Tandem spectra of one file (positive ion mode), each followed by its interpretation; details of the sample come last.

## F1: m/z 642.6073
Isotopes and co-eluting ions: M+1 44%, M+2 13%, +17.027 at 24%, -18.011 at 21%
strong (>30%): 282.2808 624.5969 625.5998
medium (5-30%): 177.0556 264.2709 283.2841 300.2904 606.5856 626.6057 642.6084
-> Probably Cer 39:0;O4, C39H79NO5, as [M+H]+. Confidence 0.88. It comes off at 12.4 min.
Fragment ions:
  m/z 264.2709 C18H34N+
  m/z 282.2808 C18H36NO+
  m/z 300.2904 C18H38NO2+
  m/z 606.5856 C39H76NO3+ (2 H2O lost)
  m/z 624.5969 C39H78NO4+ (H2O lost)
  m/z 642.6084 C39H80NO5+ (precursor)

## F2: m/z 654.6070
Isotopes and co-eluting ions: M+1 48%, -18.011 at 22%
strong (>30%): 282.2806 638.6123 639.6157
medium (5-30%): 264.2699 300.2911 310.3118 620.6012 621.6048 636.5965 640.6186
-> The ion is C40H80NO5+. It comes off at 12.5 min.

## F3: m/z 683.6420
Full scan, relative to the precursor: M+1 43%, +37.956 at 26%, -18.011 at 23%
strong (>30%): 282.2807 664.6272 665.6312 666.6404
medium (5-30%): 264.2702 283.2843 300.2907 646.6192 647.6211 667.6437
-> [M+H]+ of Cer 42:1;O4, C42H83NO5. What was isolated is the M+1 isotope of that ion. Confidence 0.92. It comes off at 12.5 min.

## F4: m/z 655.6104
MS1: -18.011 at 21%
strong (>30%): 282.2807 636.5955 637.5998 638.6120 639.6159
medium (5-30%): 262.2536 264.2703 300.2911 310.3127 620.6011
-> The ion is C40H80NO5+. What was isolated is the M+1 isotope of that ion. It comes off at 12.5 min.

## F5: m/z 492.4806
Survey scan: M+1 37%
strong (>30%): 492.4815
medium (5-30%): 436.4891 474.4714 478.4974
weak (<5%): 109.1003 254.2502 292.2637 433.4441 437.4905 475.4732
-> Unassigned. It comes off at 12.6 min.

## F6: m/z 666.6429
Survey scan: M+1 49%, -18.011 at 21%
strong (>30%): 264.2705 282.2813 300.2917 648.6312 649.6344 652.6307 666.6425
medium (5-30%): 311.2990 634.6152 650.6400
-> The ion is C42H84NO4+. Confidence 1.00. It comes off at 12.7 min.
Fragment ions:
  m/z 264.2705 C18H34N+
  m/z 282.2813 C18H36NO+
  m/z 300.2917 C18H38NO2+
  m/z 634.6152 C41H80NO3+ (CH4O lost)
  m/z 648.6312 C42H82NO3+ (H2O lost)
  m/z 666.6425 C42H84NO4+ (precursor)

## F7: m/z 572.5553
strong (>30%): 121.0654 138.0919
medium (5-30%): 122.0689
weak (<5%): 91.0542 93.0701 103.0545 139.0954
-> Formula candidates: C37H70N3O+ (80% of fragment height). The spectrum may be mixed. It comes off at 12.7 min.

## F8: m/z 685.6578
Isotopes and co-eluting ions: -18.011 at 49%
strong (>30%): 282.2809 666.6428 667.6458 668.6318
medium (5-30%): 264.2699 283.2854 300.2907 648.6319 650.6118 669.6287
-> Probably Cer 42:0;O4, C42H85NO5, as [M+H]+. What was isolated is the M+1 isotope of that ion. Confidence 0.75. It comes off at 12.8 min.

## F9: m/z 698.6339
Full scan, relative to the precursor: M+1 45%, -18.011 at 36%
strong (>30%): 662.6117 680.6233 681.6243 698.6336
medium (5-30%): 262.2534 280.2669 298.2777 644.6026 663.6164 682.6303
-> Tentatively the lipid Cer 42:1;O5 (C42H83NO6, [M+H]+). Confidence 0.66. It comes off at 12.9 min.
Fragment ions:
  m/z 262.2534 C18H32N+
  m/z 644.6026 C42H78NO3+ (3 H2O lost)
  m/z 662.6117 C42H80NO4+ (2 H2O lost)
  m/z 680.6233 C42H82NO5+ (H2O lost)
  m/z 698.6336 C42H84NO6+ (precursor)

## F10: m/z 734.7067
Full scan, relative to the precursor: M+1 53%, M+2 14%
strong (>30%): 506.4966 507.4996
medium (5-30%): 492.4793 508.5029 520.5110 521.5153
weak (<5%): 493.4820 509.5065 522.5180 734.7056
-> Formula candidates: C47H92NO4+ (75% of fragment height). Under C47H92NO4+: assigned ions: 520.5110 C34H66NO2+, 506.4966 C33H64NO2+, 492.4793 C32H62NO2+. It comes off at 12.9 min.

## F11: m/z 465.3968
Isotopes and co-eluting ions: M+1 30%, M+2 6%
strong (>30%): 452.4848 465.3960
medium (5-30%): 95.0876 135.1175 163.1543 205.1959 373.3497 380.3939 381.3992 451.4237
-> Small ions: 135.1175 C10H15+. It comes off at 13.0 min.

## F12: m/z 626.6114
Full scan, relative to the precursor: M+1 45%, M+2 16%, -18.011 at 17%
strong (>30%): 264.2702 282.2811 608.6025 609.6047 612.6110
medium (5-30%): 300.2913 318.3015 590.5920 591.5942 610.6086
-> Probably Cer 39:0;O3, C39H79NO4, as [M+H]+. Confidence 0.84. It comes off at 13.0 min.
Fragment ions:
  m/z 264.2702 C18H34N+
  m/z 282.2811 C18H36NO+
  m/z 300.2913 C18H38NO2+
  m/z 318.3015 C18H40NO3+
  m/z 590.5920 C39H76NO2+ (2 H2O lost)
  m/z 608.6025 C39H78NO3+ (H2O lost)

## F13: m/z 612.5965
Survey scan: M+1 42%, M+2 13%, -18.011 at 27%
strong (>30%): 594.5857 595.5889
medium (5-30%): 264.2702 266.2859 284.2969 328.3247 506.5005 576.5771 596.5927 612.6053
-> Probably Cer 38:0;O3, C38H77NO4, as [M+H]+. Confidence 0.87. It comes off at 13.1 min.
Fragment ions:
  m/z 264.2702 C18H34N+
  m/z 266.2859 C18H36N+
  m/z 284.2969 C18H38NO+
  m/z 576.5771 C38H74NO2+ (2 H2O lost)
  m/z 594.5857 C38H76NO3+ (H2O lost)

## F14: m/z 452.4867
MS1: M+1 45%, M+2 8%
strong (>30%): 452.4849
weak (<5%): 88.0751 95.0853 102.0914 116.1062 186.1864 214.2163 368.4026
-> Best ion formula, uncertain: C30H62NO+. Confidence 0.63. It comes off at 13.1 min.
Structure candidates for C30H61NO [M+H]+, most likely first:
  N-tetradecylhexadecanamide, CCCCCCCCCCCCCCCC(=O)NCCCCCCCCCCCCCC, p=30%
  N-dodecyloctadecanamide, CCCCCCCCCCCCCCCCCC(=O)NCCCCCCCCCCCC, p=4%
  N-pentylpentacosanamide, CCCCCCCCCCCCCCCCCCCCCCCCC(=O)NCCCCC, p=3%
  something else, p=63%
Fragment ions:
  m/z 88.0751 C4H10NO+
  m/z 95.0853 C7H11+
  m/z 102.0914 C5H12NO+
  m/z 186.1864 C11H24NO+
  m/z 214.2163 C13H28NO+
  m/z 452.4849 C30H62NO+ (precursor)

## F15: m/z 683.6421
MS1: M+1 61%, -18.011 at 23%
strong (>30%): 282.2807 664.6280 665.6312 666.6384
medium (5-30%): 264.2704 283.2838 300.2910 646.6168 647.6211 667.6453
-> [M+H]+ of Cer 42:1;O4, C42H83NO5. What was isolated is the M+1 isotope of that ion. Confidence 0.92. It comes off at 13.3 min.

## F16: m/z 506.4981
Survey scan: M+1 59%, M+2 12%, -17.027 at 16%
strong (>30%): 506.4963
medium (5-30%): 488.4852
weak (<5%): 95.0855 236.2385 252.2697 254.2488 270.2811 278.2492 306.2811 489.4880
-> Best ion formula, uncertain: C33H64NO2+. Confidence 0.83. It comes off at 13.3 min.
Fragment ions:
  m/z 95.0855 C7H11+
  m/z 236.2385 C16H30N+
  m/z 252.2697 C17H34N+
  m/z 254.2488 C16H32NO+
  m/z 270.2811 C17H36NO+
  m/z 278.2492 C18H32NO+
  m/z 306.2811 C20H36NO+
  m/z 488.4852 C33H62NO+ (H2O lost)
  m/z 506.4963 C33H64NO2+ (precursor)

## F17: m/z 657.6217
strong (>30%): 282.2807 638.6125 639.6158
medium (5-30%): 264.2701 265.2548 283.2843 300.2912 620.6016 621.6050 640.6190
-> Tentatively the lipid Cer 40:0;O4 (C40H81NO5, [M+H]+). What was isolated is the M+1 isotope of that ion. Confidence 0.58. The spectrum may be mixed. It comes off at 13.3 min.

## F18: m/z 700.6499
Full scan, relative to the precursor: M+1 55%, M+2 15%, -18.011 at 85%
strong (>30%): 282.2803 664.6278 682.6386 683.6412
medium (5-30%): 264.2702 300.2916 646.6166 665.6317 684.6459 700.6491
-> C42H86NO6+; most likely C42H85NO6 as [M+H]+. No structure assigned. Confidence 0.98. It comes off at 13.4 min.
Fragment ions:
  m/z 264.2702 C18H34N+
  m/z 282.2803 C18H36NO+
  m/z 300.2916 C18H38NO2+
  m/z 646.6166 C42H80NO3+ (3 H2O lost)
  m/z 664.6278 C42H82NO4+ (2 H2O lost)
  m/z 682.6386 C42H84NO5+ (H2O lost)
  m/z 700.6491 C42H86NO6+ (precursor)

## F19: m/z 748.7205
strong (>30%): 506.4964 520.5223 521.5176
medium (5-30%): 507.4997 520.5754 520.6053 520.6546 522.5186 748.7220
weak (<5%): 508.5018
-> Formula candidates: C48H94NO4+ (52% of fragment height). The spectrum may be mixed. It comes off at 13.4 min.

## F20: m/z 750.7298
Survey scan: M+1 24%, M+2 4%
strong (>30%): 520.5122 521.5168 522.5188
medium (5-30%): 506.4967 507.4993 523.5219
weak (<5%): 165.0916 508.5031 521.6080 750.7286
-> Formula candidates: C48H97NO2P+ (91% of fragment height). It comes off at 13.4 min.

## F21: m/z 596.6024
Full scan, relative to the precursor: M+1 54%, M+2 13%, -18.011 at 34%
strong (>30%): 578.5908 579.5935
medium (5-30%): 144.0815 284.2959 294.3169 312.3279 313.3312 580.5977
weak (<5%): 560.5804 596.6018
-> Probably Cer 38:0;O2, C38H77NO3, as [M+H]+. Confidence 0.73. It comes off at 13.4 min.
Fragment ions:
  m/z 284.2959 C18H38NO+
  m/z 294.3169 C20H40N+
  m/z 312.3279 C20H42NO+
  m/z 560.5804 C38H74NO+ (2 H2O lost)
  m/z 578.5908 C38H76NO2+ (H2O lost)
  m/z 596.6018 C38H78NO3+ (precursor)

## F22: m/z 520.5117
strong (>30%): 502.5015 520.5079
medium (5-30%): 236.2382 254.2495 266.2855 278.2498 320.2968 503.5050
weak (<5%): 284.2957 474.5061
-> Precursor loses H2O to 502.5015. The spectrum may be mixed. It comes off at 13.5 min.

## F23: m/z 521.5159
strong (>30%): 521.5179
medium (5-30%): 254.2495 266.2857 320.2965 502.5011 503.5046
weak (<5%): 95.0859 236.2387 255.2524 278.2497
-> Probably Cer 34:1;O2, C34H67NO3, as [M+H-H2O]+. What was isolated is the M+1 isotope of that ion. Confidence 0.88. The spectrum may be mixed. It comes off at 13.5 min.

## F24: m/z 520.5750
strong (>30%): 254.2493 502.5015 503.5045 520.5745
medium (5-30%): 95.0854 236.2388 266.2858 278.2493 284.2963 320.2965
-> Small ions: 95.0854 C7H11+. The spectrum may be mixed. It comes off at 13.5 min.

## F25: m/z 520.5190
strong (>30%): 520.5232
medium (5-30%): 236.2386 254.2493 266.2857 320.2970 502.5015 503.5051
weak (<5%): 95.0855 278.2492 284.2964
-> Small ions: 95.0855 C7H11+. The spectrum may be mixed. It comes off at 13.5 min.

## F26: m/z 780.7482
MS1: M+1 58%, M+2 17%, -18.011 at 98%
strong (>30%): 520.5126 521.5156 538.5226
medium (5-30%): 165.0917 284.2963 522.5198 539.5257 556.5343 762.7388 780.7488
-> [M+H]+ of C49H97NO5; a weak lead is CCCCCCCCCCCCCCCC(O)C(CO)NC(=O)CC(CCCCCCCCCCCCC)OC(=O)CCCCCCCCCCCCCC or something close to it. Likely class: Fatty Acyls. Confidence 0.52. It comes off at 13.5 min.
Structure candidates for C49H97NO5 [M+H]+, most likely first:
  CCCCCCCCCCCCCCCC(O)C(CO)NC(=O)CC(CCCCCCCCCCCCC)OC(=O)CCCCCCCCCCCCCC, p=36%
  CCCCCCCCCCCCCCCC(O)C(CO)NC(=O)CCCCCCCCCCCCCCCOC(=O)CCCCCCCCCCCCCC, p=8%
  something else, p=56%
Fragment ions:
  m/z 165.0917 C10H13O2+
  m/z 284.2963 C18H38NO+
  m/z 520.5126 C34H66NO2+
  m/z 538.5226 C34H68NO3+
  m/z 556.5343 C34H70NO4+
  m/z 762.7388 C49H96NO4+ (H2O lost)
  m/z 780.7488 C49H98NO5+ (precursor)

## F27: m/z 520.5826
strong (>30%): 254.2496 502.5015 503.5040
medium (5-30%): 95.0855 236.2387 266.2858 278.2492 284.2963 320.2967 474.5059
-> Small ions: 95.0855 C7H11+. The spectrum may be mixed. It comes off at 13.5 min.

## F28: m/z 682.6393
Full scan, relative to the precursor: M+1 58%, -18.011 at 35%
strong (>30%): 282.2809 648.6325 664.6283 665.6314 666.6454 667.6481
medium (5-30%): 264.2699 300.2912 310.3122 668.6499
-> The ion is C42H84NO5+. It comes off at 13.5 min.

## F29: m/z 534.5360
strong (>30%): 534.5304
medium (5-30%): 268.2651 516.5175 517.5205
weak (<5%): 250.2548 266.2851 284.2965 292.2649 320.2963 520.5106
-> Unassigned. It comes off at 13.6 min.

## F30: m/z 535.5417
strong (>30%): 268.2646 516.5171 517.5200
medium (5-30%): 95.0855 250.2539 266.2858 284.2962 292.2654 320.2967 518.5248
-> Small ions: 95.0855 C7H11+. The spectrum may be mixed. It comes off at 13.6 min.

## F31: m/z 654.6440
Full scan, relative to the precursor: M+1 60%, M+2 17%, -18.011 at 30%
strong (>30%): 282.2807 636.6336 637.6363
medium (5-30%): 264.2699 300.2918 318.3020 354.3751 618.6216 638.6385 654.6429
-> Probably Cer 41:0;O3, C41H83NO4, as [M+H]+. Confidence 0.74. It comes off at 13.6 min.
Fragment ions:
  m/z 264.2699 C18H34N+
  m/z 282.2807 C18H36NO+
  m/z 300.2918 C18H38NO2+
  m/z 318.3020 C18H40NO3+
  m/z 354.3751 C23H48NO+
  m/z 618.6216 C41H80NO2+ (2 H2O lost)
  m/z 636.6336 C41H82NO3+ (H2O lost)
  m/z 654.6429 C41H84NO4+ (precursor)

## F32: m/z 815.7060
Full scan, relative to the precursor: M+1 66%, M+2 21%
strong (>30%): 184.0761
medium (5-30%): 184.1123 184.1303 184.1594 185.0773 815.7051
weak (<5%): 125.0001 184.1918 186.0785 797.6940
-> Probably SM 42:1;O2, C47H95N2O6P, as [M+H]+. Confidence 0.89. It comes off at 13.6 min.
Fragment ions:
  m/z 125.0001 C2H6O4P+
  m/z 184.0761 C12H10NO+
  m/z 184.1123 C13H14N+
  m/z 815.7051 C47H96N2O6P+ (precursor)

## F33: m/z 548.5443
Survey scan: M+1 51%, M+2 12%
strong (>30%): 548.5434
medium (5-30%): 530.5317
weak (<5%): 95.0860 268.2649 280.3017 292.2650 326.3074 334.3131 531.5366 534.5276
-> Best ion formula, uncertain: C36H70NO2+. Confidence 0.79. It comes off at 13.7 min.
Fragment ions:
  m/z 95.0860 C7H11+
  m/z 268.2649 C17H34NO+
  m/z 280.3017 C19H38N+
  m/z 292.2650 C19H34NO+
  m/z 326.3074 C20H40NO2+
  m/z 334.3131 C22H40NO+
  m/z 530.5317 C36H68NO+ (H2O lost)
  m/z 534.5276 C35H68NO2+ (CH2 lost)
  m/z 548.5434 C36H70NO2+ (precursor)

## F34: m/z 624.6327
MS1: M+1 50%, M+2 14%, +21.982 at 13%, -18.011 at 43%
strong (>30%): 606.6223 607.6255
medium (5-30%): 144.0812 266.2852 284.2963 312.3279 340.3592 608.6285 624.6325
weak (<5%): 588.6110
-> Best ion formula, uncertain: C40H82NO3+. The call may need more than this one scan. Confidence 0.78. It comes off at 13.8 min.
Fragment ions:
  m/z 266.2852 C18H36N+
  m/z 284.2963 C18H38NO+
  m/z 312.3279 C20H42NO+
  m/z 340.3592 C22H46NO+
  m/z 588.6110 C40H78NO+ (2 H2O lost)
  m/z 606.6223 C40H80NO2+ (H2O lost)
  m/z 624.6325 C40H82NO3+ (precursor)

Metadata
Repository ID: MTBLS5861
